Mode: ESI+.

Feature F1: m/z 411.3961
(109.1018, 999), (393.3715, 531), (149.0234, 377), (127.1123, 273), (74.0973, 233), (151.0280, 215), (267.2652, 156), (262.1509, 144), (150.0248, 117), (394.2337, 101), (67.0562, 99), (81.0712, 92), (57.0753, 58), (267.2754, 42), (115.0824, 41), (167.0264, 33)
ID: Fragments with one fitting formula: 109.1018 C8H13+, 81.0712 C6H9+, 74.0973 C4H12N+. RT = 4.6 min

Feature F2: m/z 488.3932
(327.2557, 999) (C19H35O4+), (488.3935, 399) (C27H54NO6+ precursor), (127.1104, 107), (418.1718, 94), (362.1178, 87), (417.1553, 53), (353.3543, 49), (453.3980, 42)
ID: Ion formula probably C27H54NO6+. RT = 5.2 min

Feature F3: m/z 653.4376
(653.4462, 999) (C40H61O7+ precursor), (119.0854, 139) (C9H11+), (533.3424, 55), (369.3420, 23), (636.3058, 15), (636.4785, 8), (556.4396, 7), (384.3356, 6)
ID: Ion formula probably C40H61O7+. Another ion of the same compound would help confirm this. Confidence 0.81. RT = 5.5 min

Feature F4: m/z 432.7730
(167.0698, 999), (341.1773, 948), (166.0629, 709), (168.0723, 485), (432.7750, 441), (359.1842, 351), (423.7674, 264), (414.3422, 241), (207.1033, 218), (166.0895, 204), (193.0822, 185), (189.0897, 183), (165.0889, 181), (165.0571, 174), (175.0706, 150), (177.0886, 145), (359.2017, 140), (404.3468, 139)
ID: Unassigned. RT = 5.5 min

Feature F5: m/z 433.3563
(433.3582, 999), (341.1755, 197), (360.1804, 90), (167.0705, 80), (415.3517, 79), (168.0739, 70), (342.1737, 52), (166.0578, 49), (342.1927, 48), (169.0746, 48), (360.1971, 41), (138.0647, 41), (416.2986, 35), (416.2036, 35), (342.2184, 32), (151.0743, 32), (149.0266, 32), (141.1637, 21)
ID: Fragments with one fitting formula: 141.1637 C10H21+. RT = 5.5 min

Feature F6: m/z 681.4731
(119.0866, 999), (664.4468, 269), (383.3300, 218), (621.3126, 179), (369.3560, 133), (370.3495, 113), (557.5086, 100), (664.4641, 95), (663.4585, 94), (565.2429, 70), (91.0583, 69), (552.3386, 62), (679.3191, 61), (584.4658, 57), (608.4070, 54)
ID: Neutral losses: NH3 to 664.4468. Fragments with one fitting formula: 119.0866 C9H11+. RT = 6.2 min

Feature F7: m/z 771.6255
(370.3542, 999), (369.3501, 816), (184.0729, 198) (C9H12O4+•), (754.5519, 109), (704.5660, 108) (C46H74NO4+ (CH9NO2 lost)), (736.5547, 104), (604.4766, 96), (686.5532, 71) (C46H72NO3+ (CH11NO3 lost)), (718.5516, 65), (335.2221, 53) (C20H31O4+), (385.2098, 46), (336.2229, 43), (367.2070, 33), (349.2000, 31)
ID: Ion formula probably C47H83N2O6+. Another ion of the same compound would help confirm this. Confidence 0.74. RT = 7.1 min

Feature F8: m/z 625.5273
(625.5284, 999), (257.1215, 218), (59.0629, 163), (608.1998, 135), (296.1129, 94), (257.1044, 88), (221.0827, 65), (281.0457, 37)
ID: Ion formula probably C40H69N2O3+. Another ion of the same compound would help confirm this. RT = 8.2 min

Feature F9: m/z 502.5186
(502.5169, 999) (C31H68NO3+ precursor), (107.0711, 348) (C4H11O3+), (485.4958, 246) (C31H65O3+ (NH3 lost)), (485.3412, 180), (289.2726, 157) (C17H37O3+), (303.2882, 151) (C18H39O3+), (369.3522, 130), (89.0603, 80), (467.4125, 61), (291.2335, 38), (359.2015, 32), (165.0883, 31), (187.1114, 25), (229.1723, 24), (359.2215, 21), (217.1945, 21), (88.1137, 19), (313.2665, 16)
ID: Ion formula probably C31H68NO3+. Confidence 0.62. RT = 8.4 min.
Structure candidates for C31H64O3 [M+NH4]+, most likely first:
11% CCCCCCCCCCCCCCCCCCCCCCCCCCCOCCOCCO (in silico)
4% CCCCCCCCCCCCCCOCCOCCOCCCCCCCCCCCCC (in silico)
85% none of these

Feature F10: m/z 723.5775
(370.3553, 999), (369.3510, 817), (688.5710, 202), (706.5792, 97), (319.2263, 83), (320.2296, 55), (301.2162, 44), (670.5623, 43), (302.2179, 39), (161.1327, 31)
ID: Tentative formulas, best first: C42H80N2O5P+ 0.08. RT = 8.6 min

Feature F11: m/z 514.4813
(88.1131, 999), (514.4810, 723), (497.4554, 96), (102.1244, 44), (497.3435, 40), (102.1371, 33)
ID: Fragments with one fitting formula: 88.1131 C5H14N+. Tentative formulas, best first: C31H64NO4+ 0.86. RT = 9.7 min

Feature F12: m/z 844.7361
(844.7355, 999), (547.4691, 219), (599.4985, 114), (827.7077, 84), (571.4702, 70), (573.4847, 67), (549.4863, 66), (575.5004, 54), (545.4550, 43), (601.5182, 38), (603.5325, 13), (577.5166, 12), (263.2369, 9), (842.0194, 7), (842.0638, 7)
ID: The ion is C53H98NO6+. RT = 10.0 min

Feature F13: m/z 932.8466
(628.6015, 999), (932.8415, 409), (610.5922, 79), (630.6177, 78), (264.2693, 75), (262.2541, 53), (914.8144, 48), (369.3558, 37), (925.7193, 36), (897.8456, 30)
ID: Ion formula probably C59H112NO6+. The selected precursor is its M+2 isotope peak. Confidence 0.57. RT = 10.1 min

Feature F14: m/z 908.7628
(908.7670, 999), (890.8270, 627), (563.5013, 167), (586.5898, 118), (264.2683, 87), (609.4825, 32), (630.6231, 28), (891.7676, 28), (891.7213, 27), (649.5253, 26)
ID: The ion is C58H102NO6+. RT = 10.2 min

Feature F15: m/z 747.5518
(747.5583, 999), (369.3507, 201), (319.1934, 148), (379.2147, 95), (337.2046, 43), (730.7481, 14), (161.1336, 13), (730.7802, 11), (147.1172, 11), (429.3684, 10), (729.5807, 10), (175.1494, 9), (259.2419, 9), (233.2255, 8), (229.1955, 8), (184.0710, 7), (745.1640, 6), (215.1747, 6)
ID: Fragments with one fitting formula: 161.1336 C12H17+, 147.1172 C11H15+. RT = 10.8 min

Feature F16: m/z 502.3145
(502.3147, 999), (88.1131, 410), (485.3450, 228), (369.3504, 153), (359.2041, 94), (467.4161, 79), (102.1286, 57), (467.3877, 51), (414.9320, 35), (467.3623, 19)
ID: Fragments with one fitting formula: 102.1286 C6H16N+, 88.1131 C5H14N+. RT = 12.3 min

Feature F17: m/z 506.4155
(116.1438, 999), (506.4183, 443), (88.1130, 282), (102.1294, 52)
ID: Fragments with one fitting formula: 116.1438 C7H18N+, 88.1130 C5H14N+. Tentative formulas, best first: C31H56NO4+ 0.17. RT = 13.1 min

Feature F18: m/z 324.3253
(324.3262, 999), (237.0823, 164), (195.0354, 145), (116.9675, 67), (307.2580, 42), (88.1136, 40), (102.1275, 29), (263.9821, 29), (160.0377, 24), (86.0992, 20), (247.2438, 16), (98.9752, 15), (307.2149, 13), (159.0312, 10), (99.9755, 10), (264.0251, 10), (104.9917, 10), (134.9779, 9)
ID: Fragments with one fitting formula: 102.1275 C6H16N+. RT = 14.4 min

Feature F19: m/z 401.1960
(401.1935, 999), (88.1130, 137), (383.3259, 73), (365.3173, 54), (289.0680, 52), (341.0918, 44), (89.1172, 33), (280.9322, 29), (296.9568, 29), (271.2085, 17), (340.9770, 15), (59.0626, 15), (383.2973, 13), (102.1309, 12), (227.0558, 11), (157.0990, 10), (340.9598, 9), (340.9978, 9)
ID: Fragments with one fitting formula: 88.1130 C5H14N+. RT = 14.5 min

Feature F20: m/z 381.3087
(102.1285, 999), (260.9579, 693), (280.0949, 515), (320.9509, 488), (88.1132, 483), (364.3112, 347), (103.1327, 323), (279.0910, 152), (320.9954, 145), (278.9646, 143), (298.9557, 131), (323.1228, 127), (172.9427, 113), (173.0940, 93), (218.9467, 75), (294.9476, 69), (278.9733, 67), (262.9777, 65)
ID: Fragments with one fitting formula: 102.1285 C6H16N+, 88.1132 C5H14N+. RT = 14.7 min

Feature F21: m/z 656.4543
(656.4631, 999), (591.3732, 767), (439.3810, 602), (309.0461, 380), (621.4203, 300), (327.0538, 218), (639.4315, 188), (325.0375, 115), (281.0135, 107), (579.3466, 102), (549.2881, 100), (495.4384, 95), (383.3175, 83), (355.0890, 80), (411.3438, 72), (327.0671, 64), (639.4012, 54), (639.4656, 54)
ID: Neutral losses: NH3 to 639.4315, H2O + NH3 to 621.4203. RT = 16.3 min

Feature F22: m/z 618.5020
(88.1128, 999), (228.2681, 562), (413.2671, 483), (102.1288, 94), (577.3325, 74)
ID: Fragments with one fitting formula: 102.1288 C6H16N+, 88.1128 C5H14N+. RT = 16.9 min

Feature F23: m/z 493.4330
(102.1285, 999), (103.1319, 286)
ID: Fragments with one fitting formula: 102.1285 C6H16N+. Tentative formulas, best first: C30H57N2O3+ 0.10. RT = 17.7 min

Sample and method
Species: Rattus norvegicus
Study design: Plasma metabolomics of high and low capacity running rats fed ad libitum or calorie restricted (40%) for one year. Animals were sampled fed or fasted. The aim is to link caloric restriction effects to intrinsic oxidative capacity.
Sample: genotype: high capacity runner; treatment: ad libitum feeding; feeding state: Fast; time: 52 weeks of diet; material: plasma; method: reversed phase LC-QTOF
Study: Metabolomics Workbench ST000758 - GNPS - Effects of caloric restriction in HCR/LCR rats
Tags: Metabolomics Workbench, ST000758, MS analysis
